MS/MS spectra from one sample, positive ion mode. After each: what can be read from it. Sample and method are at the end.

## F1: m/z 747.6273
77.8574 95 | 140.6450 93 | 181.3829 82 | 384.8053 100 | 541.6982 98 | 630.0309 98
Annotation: The ion is C45H88KO5+. Another ion of the same compound would help confirm this. Some main peaks are unassigned, so the spectrum may be mixed.

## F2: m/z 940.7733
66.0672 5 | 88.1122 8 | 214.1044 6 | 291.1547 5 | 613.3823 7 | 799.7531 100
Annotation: Main product ions: 799.7531 C53H99O4+, 88.1122 C5H14N+. Tentative composition C55H107NO8P+. Likely class: Glycerophospholipids. (p = 0.89).

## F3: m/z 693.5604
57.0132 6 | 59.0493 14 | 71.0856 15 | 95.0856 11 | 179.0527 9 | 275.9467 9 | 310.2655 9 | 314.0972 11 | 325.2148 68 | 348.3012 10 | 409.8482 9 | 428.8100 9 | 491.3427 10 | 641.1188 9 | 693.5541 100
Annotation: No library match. Formula: undetermined. Low-mass fragments fit 95.0856 C7H11+, 71.0856 C5H11+, 59.0493 C3H7O+.

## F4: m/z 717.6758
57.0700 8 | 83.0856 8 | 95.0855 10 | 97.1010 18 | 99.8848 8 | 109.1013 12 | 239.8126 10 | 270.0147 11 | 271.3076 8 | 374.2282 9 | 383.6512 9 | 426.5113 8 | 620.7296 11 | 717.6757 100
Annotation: Fragments: 109.1013 C8H13+, 97.1010 C7H13+. Tentative composition C47H89O4+.

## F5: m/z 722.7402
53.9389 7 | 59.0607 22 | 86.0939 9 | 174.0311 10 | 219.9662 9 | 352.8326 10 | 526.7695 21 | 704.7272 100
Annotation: Tentatively the lipid Cer 47:0;O2 (C47H95NO3, [M+H]+). (p = 0.59).

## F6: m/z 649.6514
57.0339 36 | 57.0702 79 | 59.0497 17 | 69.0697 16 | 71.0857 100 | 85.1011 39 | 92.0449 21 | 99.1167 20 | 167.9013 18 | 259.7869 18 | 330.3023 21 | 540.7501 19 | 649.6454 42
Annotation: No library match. Ranked ion formulas (unconfirmed): C43H85O3+ (score 0.67, explains 66%). Top candidate: [M+H]+ of C43H84O3. Assuming C43H85O3+: assigned ions: 85.1011 C6H13+, 71.0857 C5H11+, 57.0702 C4H9+.

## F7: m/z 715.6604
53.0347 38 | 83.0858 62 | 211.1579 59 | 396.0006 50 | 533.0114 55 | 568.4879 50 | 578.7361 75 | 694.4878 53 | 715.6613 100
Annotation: Tentative composition C47H87O4+. Some main peaks are unassigned, so the spectrum may be mixed.

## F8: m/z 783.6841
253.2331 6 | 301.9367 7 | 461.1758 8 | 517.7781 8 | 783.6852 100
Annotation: The ion is C49H92NaO5+. Another ion of the same compound would help confirm this.

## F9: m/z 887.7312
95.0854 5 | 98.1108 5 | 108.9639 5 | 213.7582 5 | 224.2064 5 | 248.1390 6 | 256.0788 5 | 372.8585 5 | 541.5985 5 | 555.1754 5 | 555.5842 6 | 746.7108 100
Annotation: The ion is C51H101NO8P+. What was isolated is the M+1 isotope of that ion.

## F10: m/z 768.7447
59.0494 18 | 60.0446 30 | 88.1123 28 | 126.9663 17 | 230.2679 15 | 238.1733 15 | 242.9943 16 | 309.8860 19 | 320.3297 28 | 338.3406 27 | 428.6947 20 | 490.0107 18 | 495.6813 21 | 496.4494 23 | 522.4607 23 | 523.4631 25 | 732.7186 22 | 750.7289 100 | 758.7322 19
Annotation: Fragment formulas: 338.3406 C22H44NO+, 88.1123 C5H14N+, 60.0446 C2H6NO+, 59.0494 C3H7O+. Tentative composition C48H98NO5+.

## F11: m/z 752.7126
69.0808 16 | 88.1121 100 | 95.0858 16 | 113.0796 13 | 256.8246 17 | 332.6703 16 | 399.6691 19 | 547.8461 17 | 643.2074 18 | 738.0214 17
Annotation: Tentative composition C47H94NO5+.

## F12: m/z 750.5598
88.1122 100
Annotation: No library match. Ranked ion formulas (unconfirmed): C54H72NO+ (score 0.08, explains 68%). Low-mass fragments fit 88.1122 C5H14N+.

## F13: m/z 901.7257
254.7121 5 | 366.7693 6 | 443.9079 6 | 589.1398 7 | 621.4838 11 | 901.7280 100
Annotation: The ion is C57H98NaO6+. Another ion of the same compound would help confirm this.

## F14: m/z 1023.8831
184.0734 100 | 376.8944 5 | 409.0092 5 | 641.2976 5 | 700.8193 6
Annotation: Tentative composition C61H120N2O7P+.

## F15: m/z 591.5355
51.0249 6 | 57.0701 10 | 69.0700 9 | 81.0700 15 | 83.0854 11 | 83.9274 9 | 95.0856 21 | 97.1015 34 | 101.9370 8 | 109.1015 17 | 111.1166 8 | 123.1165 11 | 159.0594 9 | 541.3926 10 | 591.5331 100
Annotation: Main product ions: 97.1015 C7H13+, 95.0856 C7H11+. Tentative composition C38H71O4+.

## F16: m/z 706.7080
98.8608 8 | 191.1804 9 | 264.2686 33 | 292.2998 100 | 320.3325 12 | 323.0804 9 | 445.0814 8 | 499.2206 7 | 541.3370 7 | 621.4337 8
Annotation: Fragment formulas: 292.2998 C20H38N+, 264.2686 C18H34N+. Probably Cer 46:1;O2, C46H91NO3, as [M+H]+. (p = 0.80).

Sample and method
Source: Homo sapiens
Mass spectrometer: Thermo Q Exactive Orbitrap
Sample metadata: extract: butanol-methanol 1:1; genotype: THEM6 knockout 1 (CRISPR); strain: 22Rv1; material: prostate cancer cells; condition: 22rv1_T6_KO1; chromatography: Reversed phase; Acquity CSH C18 (100 x 2.1mm, 1.7um)
Dataset: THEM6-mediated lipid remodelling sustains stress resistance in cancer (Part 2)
